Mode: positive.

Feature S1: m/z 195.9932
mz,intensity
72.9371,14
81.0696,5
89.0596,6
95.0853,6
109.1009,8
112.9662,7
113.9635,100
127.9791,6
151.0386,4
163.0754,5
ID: Formula: undetermined. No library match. It comes off at 613 s.

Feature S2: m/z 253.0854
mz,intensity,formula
52.9514,5,
109.9777,7,
187.9191,7,
192.2082,7,
221.0593,94,C15H9O2+
222.0614,9,
242.8020,8,
253.0855,100,precursor
ID: Best ion formula, uncertain: C16H13O3+. (p = 0.84). It comes off at 715 s.

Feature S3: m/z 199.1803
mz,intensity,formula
69.0699,6,C5H9+
72.0441,9,C3H6NO+
74.0964,100,C4H12N+
100.0754,15,C5H10NO+
117.9599,6,
129.0800,6,
157.0829,23,
158.1539,10,C9H20NO+
199.1807,37,precursor
ID: Likely formula C11H22N2O ([M+H]+, ion C11H23N2O+). (p = 0.80). It comes off at 797 s.
Chance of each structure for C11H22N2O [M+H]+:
3-cyclohexyl-1,1-diethylurea, CCN(CC)C(=O)NC1CCCCC1: 0.36
something else: 0.64

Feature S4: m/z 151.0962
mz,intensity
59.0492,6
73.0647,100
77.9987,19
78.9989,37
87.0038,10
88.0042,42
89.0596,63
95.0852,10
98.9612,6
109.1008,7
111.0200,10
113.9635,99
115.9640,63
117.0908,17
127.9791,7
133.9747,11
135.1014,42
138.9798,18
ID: Likely formula C6H14O4 ([M+H]+, ion C6H15O4+). Much of the strong signal is not assigned to this ion. It comes off at 628 s.

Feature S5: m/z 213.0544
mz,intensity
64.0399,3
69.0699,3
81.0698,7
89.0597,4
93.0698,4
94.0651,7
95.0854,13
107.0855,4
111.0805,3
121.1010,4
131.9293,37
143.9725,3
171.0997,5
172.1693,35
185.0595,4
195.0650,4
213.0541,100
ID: Best ion formula, uncertain: C13H9O3+. Another ion of the same compound would help confirm this. It comes off at 631 s.

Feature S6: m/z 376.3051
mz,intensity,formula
75.0258,8,
83.0852,10,C6H11+
89.0596,17,
93.0695,8,C7H9+
95.0855,21,C7H11+
107.0853,23,C8H11+
109.1009,18,C8H13+
121.1011,21,C9H13+
133.0856,8,
135.1166,100,C10H15+
149.1321,11,C11H17+
151.0964,12,C6H15O4+
153.1270,15,C10H17O+
191.1791,7,C14H23+
302.1865,12,
ID: Likely formula C20H38O5 ([M+NH4]+, ion C20H42NO5+). (p = 0.88). It comes off at 632 s.

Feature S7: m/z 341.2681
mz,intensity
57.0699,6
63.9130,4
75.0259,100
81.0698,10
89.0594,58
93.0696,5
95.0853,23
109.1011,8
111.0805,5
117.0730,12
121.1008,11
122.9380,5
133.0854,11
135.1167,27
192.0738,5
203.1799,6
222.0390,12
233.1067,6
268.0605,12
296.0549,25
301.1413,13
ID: Likely formula C20H36O4 ([M+H]+, ion C20H37O4+). Much of the strong signal is not assigned to this ion. It comes off at 625 s.

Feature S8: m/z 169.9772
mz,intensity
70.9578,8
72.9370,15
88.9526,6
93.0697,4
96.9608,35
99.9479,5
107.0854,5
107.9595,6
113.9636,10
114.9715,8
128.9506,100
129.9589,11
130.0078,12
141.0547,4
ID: Reads as iron adduct ion (FeC4H6N2O2+). (p = 0.97). It comes off at 900 s.

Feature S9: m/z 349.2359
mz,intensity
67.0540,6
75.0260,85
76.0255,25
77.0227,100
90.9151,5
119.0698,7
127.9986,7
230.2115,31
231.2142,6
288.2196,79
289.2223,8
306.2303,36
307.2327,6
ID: Precursor loses HNCO to 306.2303. Fragments with one fitting formula: 119.0698 C5H11O3+, 77.0227 C2H5O3+, 67.0540 C5H7+. Formula: undetermined. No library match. It comes off at 632 s.

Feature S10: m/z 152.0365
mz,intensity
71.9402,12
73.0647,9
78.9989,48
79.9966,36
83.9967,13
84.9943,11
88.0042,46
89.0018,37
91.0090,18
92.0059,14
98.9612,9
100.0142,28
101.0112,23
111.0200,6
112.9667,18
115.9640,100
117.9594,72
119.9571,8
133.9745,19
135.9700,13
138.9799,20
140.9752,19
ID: Fragments with one fitting formula: 73.0647 C4H9O+. Formula: undetermined. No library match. It comes off at 859 s.

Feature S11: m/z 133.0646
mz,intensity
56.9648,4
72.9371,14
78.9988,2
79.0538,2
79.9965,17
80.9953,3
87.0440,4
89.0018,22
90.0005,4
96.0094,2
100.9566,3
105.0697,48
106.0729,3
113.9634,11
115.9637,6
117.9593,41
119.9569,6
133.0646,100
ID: Ion formula C9H9O+; adduct and structure open. It comes off at 884 s.

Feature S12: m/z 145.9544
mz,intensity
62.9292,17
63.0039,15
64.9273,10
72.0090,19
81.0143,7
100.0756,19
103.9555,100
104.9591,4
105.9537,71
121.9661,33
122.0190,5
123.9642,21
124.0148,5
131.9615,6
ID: Reads as inorganic or metal-containing ion. (p = 0.80). It comes off at 861 s.

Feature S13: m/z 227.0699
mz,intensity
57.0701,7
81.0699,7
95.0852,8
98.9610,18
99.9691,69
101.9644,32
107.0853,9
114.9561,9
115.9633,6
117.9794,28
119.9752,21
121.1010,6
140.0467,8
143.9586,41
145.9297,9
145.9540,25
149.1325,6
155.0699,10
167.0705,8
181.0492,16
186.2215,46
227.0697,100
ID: Best ion formula, uncertain: C14H11O3+. Possibly formed in the source. Much of the strong signal is not assigned to this ion. It comes off at 627 s.

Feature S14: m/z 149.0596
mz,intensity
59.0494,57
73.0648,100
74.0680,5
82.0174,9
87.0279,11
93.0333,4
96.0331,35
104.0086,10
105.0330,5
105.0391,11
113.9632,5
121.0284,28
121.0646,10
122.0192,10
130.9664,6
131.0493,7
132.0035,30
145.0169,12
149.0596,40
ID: Ion formula C9H9O2+; adduct and structure open. It comes off at 900 s.

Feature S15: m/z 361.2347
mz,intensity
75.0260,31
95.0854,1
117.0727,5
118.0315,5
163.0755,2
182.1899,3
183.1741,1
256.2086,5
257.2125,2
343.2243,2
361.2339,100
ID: Ion formula C20H34NaO4+; adduct and structure open. Another ion of the same compound would help confirm this. It comes off at 632 s.

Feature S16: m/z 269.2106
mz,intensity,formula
57.0700,100,C4H9+
67.0543,10,C5H7+
69.0699,20,C5H9+
79.8695,11,
80.8963,13,
81.0697,20,C6H9+
85.0644,15,C5H9O+
95.0855,22,C7H11+
107.0855,19,C8H11+
109.1011,59,C8H13+
121.1009,18,C9H13+
123.1165,27,C9H15+
135.1168,54,C10H15+
191.1792,27,C14H23+
202.2006,12,
209.1899,28,C14H25O+
227.0707,27,
228.2314,21,
229.0871,22,
241.0851,21,
252.1861,14,
ID: Likely formula C16H28O3 ([M+H]+, ion C16H29O3+). (p = 0.79). It comes off at 665 s.

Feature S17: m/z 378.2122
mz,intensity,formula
55.0544,5,C4H7+
75.0260,90,
79.0541,75,C6H7+
79.9693,6,
93.0697,90,C7H9+
100.1120,10,
117.0725,9,
118.0314,6,
121.1009,100,C9H13+
133.1012,9,C10H13+
139.1109,7,C9H15O+
153.0180,11,C7H5O4+
205.0146,8,
243.0284,87,
256.2098,10,
315.2273,8,
ID: Best ion formula, uncertain: C17H32NO8+. The call may need more than this one scan. (p = 0.50). It comes off at 614 s.
Chance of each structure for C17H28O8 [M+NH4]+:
C(OCC(COCC1CO1)(COCC1CO1)COCC1CO1)C1CO1: 0.11
something else: 0.89

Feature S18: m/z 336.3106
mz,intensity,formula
57.0699,5,C4H9+
71.9305,4,
89.0596,100,
116.9986,4,
129.9299,5,
133.0854,21,
151.0964,80,C6H15O4+
200.8189,5,
291.2964,5,
316.0591,5,
ID: [M+NH4]+ of C18H38O4; probably Triethylene Glycol Monododecyl Ether, CCCCCCCCCCCCOCCOCCOCCO or a near isomer. Class: Organooxygen compounds. (p = 0.76). It comes off at 666 s.
Chance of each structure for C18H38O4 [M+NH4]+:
Triethylene Glycol Monododecyl Ether, CCCCCCCCCCCCOCCOCCOCCO: 0.76
2-[2-(2-dodecan-2-yloxyethoxy)ethoxy]ethanol, CCCCCCCCCCC(C)OCCOCCOCCO: 0.05
2-[2-(2-dodecan-3-yloxyethoxy)ethoxy]ethanol, CCCCCCCCCC(CC)OCCOCCOCCO: 0.04
something else: 0.15

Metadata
Organisms in the study include: Aspergillaceae sp., Meruliaceae sp.
Instrument: Q Exactive Plus
Material: unwetted wood shavings
Extract: 50/50 methanol/water
Data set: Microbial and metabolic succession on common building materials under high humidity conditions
Keywords: metabolomics, built environment, wood
